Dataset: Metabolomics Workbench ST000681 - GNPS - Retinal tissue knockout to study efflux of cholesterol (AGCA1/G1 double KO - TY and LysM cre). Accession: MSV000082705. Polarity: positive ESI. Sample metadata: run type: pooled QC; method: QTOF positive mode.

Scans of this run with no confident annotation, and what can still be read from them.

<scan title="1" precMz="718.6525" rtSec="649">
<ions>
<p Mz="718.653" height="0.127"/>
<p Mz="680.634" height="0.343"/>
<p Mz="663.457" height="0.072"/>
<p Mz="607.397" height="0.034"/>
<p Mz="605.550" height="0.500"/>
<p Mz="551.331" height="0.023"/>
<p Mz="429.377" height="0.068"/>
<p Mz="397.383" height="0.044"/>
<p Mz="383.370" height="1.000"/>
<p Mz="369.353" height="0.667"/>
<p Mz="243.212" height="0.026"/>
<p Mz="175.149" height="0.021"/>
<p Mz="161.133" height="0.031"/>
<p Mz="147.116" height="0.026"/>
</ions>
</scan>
Ion formula C49H84NO2+; adduct and structure open. Likely class: Steroids and steroid derivatives. (p = 0.95).
Assigned peaks: 369.353: C27H45+; 397.383: C29H49+; 605.550: C42H71NO+•; 680.634: C46H82NO2+ (C3H2 lost); 718.653: C49H84NO2+ precursor

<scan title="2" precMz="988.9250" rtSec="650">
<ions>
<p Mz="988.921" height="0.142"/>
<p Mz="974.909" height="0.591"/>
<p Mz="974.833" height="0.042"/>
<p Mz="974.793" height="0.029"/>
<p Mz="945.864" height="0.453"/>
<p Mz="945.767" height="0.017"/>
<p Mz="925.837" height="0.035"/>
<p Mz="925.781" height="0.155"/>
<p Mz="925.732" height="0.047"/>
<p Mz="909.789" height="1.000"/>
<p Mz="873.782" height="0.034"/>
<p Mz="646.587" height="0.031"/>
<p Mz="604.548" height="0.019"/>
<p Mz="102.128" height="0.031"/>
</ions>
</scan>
Best ion formula, uncertain: C63H122NO6+.

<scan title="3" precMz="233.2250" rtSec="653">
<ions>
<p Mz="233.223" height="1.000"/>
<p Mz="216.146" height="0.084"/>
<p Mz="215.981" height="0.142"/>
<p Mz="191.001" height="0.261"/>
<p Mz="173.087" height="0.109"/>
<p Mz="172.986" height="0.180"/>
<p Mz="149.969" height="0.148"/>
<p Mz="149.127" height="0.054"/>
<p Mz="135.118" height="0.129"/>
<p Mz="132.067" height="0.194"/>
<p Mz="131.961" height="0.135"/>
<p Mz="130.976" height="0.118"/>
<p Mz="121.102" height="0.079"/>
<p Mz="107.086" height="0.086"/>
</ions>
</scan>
By mass alone: 107.086 C8H11+.
